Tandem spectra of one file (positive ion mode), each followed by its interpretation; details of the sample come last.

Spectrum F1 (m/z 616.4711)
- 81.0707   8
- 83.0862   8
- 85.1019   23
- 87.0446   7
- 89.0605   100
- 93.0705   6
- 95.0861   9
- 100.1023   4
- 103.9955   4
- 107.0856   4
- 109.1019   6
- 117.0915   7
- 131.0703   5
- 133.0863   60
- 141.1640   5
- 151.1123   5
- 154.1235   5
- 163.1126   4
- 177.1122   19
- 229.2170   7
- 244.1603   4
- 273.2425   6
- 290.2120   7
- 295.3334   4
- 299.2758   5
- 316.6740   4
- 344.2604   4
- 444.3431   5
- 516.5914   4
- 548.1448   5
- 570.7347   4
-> Small ions: 141.1640 C10H21+, 109.1019 C8H13+, 95.0861 C7H11+, 93.0705 C7H9+, 89.0605 C4H9O2+, 87.0446 C4H7O2+, 85.1019 C6H13+, 83.0862 C6H11+, 81.0707 C6H9+. Commonly read as 89.0605 (polyethylene glycol unit), though other structures fit. Retention 566 s.

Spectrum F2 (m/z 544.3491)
- 79.0549   7 C6H7+
- 81.0705   8 C6H9+
- 93.0704   9 C7H9+
- 95.0498   8 C6H7O+
- 95.0862   22 C7H11+
- 97.1016   8 C7H13+
- 99.0814   8 C6H11O+
- 107.0861   10 C8H11+
- 109.1015   12 C8H13+
- 112.1127   24 C7H14N+
- 119.0865   7 C9H11+
- 121.1017   7 C9H13+
- 123.0807   9 C8H11O+
- 125.0965   17 C8H13O+
- 133.1018   9 C10H13+
- 135.0808   13 C9H11O+
- 137.0963   17 C9H13O+
- 149.0954   8
- 153.0910   9 C9H13O2+
- 154.1229   20 C9H16NO+
- 155.1065   11 C9H15O2+
- 159.1018   6 C8H15O3+
- 169.0862   9 C9H13O3+
- 170.1177   42 C9H16NO2+
- 172.1333   32 C9H18NO2+
- 189.1123   6 C9H17O4+
- 264.1957   12 C16H26NO2+
- 277.2138   7
- 282.2059   27 C16H28NO3+
- 324.2170   100 C18H30NO4+
- 340.2138   18 C18H30NO5+
- 342.2276   68 C18H32NO5+
- 358.2213   12
- 410.2541   9 C22H36NO6+
- 428.2646   11 C22H38NO7+
- 490.3043   6 C24H44NO9+
-> Ion C28H50NO9+, likely [M+H]+ of C28H49NO9; structure open. Estimated probability 0.81. Retention 543 s.

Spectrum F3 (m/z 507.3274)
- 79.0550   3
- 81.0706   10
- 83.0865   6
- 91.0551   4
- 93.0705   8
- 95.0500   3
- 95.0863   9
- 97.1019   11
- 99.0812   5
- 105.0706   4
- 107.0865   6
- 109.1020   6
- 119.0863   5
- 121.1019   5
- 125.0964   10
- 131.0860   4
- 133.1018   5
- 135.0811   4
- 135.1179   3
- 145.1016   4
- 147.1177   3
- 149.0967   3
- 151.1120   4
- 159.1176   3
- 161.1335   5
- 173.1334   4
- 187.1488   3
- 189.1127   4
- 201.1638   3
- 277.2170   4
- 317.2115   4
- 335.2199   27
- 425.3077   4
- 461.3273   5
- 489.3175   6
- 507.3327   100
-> Ranked ion formulas (unconfirmed): C24H47N2O9+ 0.64. Top candidate: [M+H]+ of C24H46N2O9. If C24H47N2O9+: peaks explained: 489.3175 C24H45N2O8+, 335.2199 C15H31N2O6+, 277.2170 C18H29O2+, 201.1638 C15H21+, 189.1127 C9H17O4+, 187.1488 C14H19+, 173.1334 C13H17+, 161.1335 C12H17+, 159.1176 C12H15+, 151.1120 C10H15O+, 149.0967 C10H13O+, 147.1177 C11H15+, 145.1016 C11H13+, 135.1179 C10H15+, 135.0811 C9H11O+, 133.1018 C10H13+, 131.0860 C10H11+, 125.0964 C8H13O+, 121.1019 C9H13+, 119.0863 C9H11+, 109.1020 C8H13+, 107.0865 C8H11+, 105.0706 C8H9+, 99.0812 C6H11O+, 97.1019 C7H13+, 95.0863 C7H11+, 95.0500 C6H7O+, 93.0705 C7H9+, 91.0551 C7H7+, 83.0865 C6H11+, 81.0706 C6H9+, 79.0550 C6H7+. Mass differences fit H2O to 489.3175. Retention 550 s.

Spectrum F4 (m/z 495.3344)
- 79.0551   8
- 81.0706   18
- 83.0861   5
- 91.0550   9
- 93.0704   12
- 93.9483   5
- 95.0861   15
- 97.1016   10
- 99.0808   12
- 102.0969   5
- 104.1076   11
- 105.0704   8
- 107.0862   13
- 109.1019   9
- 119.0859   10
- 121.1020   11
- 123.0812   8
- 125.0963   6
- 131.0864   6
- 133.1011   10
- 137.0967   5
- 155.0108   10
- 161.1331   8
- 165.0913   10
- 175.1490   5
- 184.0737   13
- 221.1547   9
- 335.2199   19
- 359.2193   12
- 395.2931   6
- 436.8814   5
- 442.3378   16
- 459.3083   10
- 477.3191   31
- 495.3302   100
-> Small ions: 161.1331 C12H17+, 133.1011 C10H13+, 131.0864 C10H11+, 123.0812 C8H11O+, 121.1020 C9H13+, 119.0859 C9H11+, 109.1019 C8H13+, 107.0862 C8H11+, 105.0704 C8H9+, 104.1076 C5H14NO+, 97.1016 C7H13+, 95.0861 C7H11+, 93.0704 C7H9+, 91.0550 C7H7+, 83.0861 C6H11+, 81.0706 C6H9+, 79.0551 C6H7+. Commonly read as 104.1076 (choline), 91.0550 (benzyl or tropylium), though other structures fit. Retention 548 s.

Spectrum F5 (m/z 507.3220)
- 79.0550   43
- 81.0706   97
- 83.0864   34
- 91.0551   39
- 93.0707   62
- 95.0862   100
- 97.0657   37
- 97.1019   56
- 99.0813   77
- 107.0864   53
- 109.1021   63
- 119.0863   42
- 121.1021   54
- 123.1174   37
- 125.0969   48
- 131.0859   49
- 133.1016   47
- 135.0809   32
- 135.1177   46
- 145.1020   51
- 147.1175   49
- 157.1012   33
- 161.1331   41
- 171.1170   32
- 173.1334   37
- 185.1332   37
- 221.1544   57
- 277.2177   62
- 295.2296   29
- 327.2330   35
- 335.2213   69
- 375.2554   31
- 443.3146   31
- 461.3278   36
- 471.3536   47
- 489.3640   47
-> Ranked ion formulas (unconfirmed): C31H43N2O4+ 0.21. Small ions: 173.1334 C13H17+, 171.1170 C13H15+, 161.1331 C12H17+, 157.1012 C12H13+, 147.1175 C11H15+, 145.1020 C11H13+, 135.1177 C10H15+, 133.1016 C10H13+, 131.0859 C10H11+, 125.0969 C8H13O+, 123.1174 C9H15+, 121.1021 C9H13+, 119.0863 C9H11+, 109.1021 C8H13+, 107.0864 C8H11+, 99.0813 C6H11O+, 97.1019 C7H13+, 97.0657 C6H9O+, 95.0862 C7H11+, 93.0707 C7H9+, 91.0551 C7H7+, 83.0864 C6H11+, 81.0706 C6H9+, 79.0550 C6H7+. Commonly read as 91.0551 (benzyl or tropylium), though other structures fit. Retention 554 s.

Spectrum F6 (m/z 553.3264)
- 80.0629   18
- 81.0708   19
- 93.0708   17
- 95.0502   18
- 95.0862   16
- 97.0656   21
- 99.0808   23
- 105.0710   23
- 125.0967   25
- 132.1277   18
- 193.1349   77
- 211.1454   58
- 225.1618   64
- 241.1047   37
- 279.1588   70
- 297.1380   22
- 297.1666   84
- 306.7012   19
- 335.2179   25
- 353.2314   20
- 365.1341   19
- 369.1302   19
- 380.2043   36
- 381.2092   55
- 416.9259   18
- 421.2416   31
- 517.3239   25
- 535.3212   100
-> Small ions: 105.0710 C8H9+, 97.0656 C6H9O+, 95.0862 C7H11+, 95.0502 C6H7O+, 93.0708 C7H9+, 81.0708 C6H9+. Retention 465 s.

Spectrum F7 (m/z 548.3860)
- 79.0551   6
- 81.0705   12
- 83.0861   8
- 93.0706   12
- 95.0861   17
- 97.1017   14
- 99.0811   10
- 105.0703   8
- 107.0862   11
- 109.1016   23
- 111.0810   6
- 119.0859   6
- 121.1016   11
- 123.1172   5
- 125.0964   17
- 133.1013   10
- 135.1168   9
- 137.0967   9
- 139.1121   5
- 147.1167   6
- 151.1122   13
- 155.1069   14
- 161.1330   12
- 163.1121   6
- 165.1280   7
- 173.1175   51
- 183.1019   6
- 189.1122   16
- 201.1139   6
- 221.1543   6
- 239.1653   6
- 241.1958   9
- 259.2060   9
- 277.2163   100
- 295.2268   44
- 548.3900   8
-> Ranked ion formulas (unconfirmed): C32H55NO4P+ 0.19. Small ions: 161.1330 C12H17+, 147.1167 C11H15+, 135.1168 C10H15+, 133.1013 C10H13+, 123.1172 C9H15+, 121.1016 C9H13+, 119.0859 C9H11+, 111.0810 C7H11O+, 109.1016 C8H13+, 107.0862 C8H11+, 105.0703 C8H9+, 99.0811 C6H11O+, 97.1017 C7H13+, 95.0861 C7H11+, 93.0706 C7H9+, 83.0861 C6H11+, 81.0705 C6H9+, 79.0551 C6H7+. Retention 473 s.

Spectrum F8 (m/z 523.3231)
- 79.0551   3 C6H7+
- 81.0706   5 C6H9+
- 83.0862   3 C6H11+
- 91.0551   3 C7H7+
- 93.0704   3 C7H9+
- 99.0813   3 C6H11O+
- 105.0701   4 C8H9+
- 107.0862   4 C8H11+
- 109.1016   5 C8H13+
- 119.0856   3 C9H11+
- 125.0962   3 C8H13O+
- 131.0856   4 C10H11+
- 133.1019   5 C10H13+
- 135.1170   4 C10H15+
- 147.1177   4 C11H15+
- 151.1125   4 C10H15O+
- 211.0942   26 C9H16NaO4+
- 232.8885   3
- 301.2167   4 C18H30NaO2+
- 317.2103   6 C18H30NaO3+
- 335.2194   66 C18H32NaO4+
- 351.2192   3 C20H31O5+
- 409.4676   3
- 451.3223   3
- 479.9275   3
- 487.3465   4
- 505.3144   10 C27H46NaO7+
- 509.3961   3
- 511.7514   3
- 523.3237   100 C27H48NaO8+ (precursor)
-> Ion C27H48NaO8+, likely [M+Na]+ of C27H48O8; structure open. Estimated probability 0.75. Retention 514 s.

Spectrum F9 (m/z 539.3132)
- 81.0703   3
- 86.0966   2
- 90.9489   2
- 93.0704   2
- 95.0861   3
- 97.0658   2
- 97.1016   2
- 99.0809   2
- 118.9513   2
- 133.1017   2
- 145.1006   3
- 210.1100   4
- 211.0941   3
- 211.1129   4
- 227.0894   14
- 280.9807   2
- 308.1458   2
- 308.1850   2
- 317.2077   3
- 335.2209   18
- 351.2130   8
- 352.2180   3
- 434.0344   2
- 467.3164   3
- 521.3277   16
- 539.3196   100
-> Small ions: 133.1017 C10H13+, 97.1016 C7H13+, 97.0658 C6H9O+, 95.0861 C7H11+, 93.0704 C7H9+, 86.0966 C5H12N+, 81.0703 C6H9+. Retention 453 s.

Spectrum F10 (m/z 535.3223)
- 79.0547   2 C6H7+
- 81.0705   3 C6H9+
- 83.0863   2 C6H11+
- 95.0867   2 C7H11+
- 99.0814   2 C6H11O+
- 103.0920   2
- 109.1018   2 C8H13+
- 111.0811   2 C7H11O+
- 115.0399   2 C5H7O3+
- 121.1021   3 C9H13+
- 125.0967   2 C8H13O+
- 142.9395   2
- 151.0766   2 C9H11O2+
- 159.1178   2 C12H15+
- 169.8826   2
- 177.1279   2 C12H17O+
- 180.2284   2
- 183.0634   2 C7H12NaO4+
- 261.1475   3 C14H22NaO3+
- 262.9227   4
- 279.1579   5 C14H24NaO4+
- 295.2337   2
- 297.1680   8 C14H26NaO5+
- 391.2227   2
- 481.2958   3
- 499.3107   3
- 517.3138   15 C28H46NaO7+
- 535.3256   100 C28H48NaO8+ (precursor)
-> Ion C28H48NaO8+, likely [M+Na]+ of C28H48O8; structure open. This scan alone may not settle the call. Estimated probability 0.79. Retention 538 s.

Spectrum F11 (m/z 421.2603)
- 81.0705   4 C6H9+
- 93.0703   7 C7H9+
- 95.0861   27 C7H11+
- 107.0861   4
- 109.1020   3
- 121.1014   3
- 131.0845   3
- 139.0758   4 C8H11O2+
- 145.1020   5 C11H13+
- 159.1167   4 C12H15+
- 185.1324   3
- 199.1487   17 C15H19+
- 201.1641   9 C15H21+
- 245.1534   4
- 293.2263   7 C22H29+
- 303.2104   6 C23H27+
- 321.2215   23 C23H29O+
- 339.2322   100 C23H31O2+
- 357.2428   57 C23H33O3+
- 375.2537   12 C23H35O4+
- 403.2475   7 C24H35O5+
- 421.2585   11 C24H37O6+ (precursor)
-> Ion C24H37O6+, likely [M+H]+ of C24H36O6; structure open. Estimated probability 0.88. Retention 470 s.

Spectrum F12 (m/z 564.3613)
- 81.0707   5 C6H9+
- 85.9362   5
- 89.0604   47 C4H9O2+
- 93.9487   4
- 95.0862   5 C7H11+
- 105.0706   5 C8H9+
- 109.1011   5 C8H13+
- 125.0973   4 C8H13O+
- 133.0863   23 C6H13O3+
- 177.1123   7 C8H17O4+
- 198.8493   5
- 206.9961   4
- 241.7680   4
- 292.1873   10
- 315.3531   5
- 333.1646   5
- 546.3430   15
- 564.3639   100 C24H54NO13+ (precursor)
-> [M+NH4]+ of C24H50O13; best candidate, uncertain: dodecaethylene glycol, OCCOCCOCCOCCOCCOCCOCCOCCOCCOCCOCCOCCO. Estimated probability 0.70. Retention 544 s.
Possible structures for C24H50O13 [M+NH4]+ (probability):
- dodecaethylene glycol, OCCOCCOCCOCCOCCOCCOCCOCCOCCOCCOCCOCCO, p=0.70
- COC(COCCOCCOCCOCCOCCOCCOCCOCCOCCOCCO)OC, p=0.03
- other, p=0.27

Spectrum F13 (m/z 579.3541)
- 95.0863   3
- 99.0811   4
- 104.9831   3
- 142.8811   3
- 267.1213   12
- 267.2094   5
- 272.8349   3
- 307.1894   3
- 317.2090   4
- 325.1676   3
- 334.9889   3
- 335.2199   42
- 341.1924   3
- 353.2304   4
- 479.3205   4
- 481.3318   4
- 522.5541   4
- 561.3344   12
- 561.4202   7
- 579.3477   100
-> Small ions: 99.0811 C6H11O+, 95.0863 C7H11+. Retention 500 s.

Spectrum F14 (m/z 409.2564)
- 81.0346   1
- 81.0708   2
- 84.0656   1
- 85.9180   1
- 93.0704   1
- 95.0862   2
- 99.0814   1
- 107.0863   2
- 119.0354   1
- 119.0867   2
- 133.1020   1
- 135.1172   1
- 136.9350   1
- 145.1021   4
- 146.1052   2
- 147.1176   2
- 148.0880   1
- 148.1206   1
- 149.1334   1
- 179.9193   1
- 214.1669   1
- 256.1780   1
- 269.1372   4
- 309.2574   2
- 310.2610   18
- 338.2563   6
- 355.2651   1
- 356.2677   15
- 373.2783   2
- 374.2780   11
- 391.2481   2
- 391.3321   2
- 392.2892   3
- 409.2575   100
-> Tentative composition C23H37O6+. The call may need more than this one scan. Retention 503 s.

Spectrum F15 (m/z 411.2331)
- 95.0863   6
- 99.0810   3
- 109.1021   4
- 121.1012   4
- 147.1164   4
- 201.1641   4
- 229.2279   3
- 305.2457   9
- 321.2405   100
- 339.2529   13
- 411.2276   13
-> Ranked ion formulas (unconfirmed): C17H35N2O9+ 0.15. Small ions: 95.0863 C7H11+. Retention 500 s.

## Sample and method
Sample origin: Mus musculus
Mass spectrometer: Q Exactive
Preparation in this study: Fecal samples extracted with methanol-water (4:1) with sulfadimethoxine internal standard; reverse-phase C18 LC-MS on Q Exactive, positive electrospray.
This injection: material: feces; extract: methanol-water (4:1); health: healthy; method: C18 reverse phase, positive ESI, Q Exactive
Title: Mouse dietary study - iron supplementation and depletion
Keywords: Dietary study, iron, metals
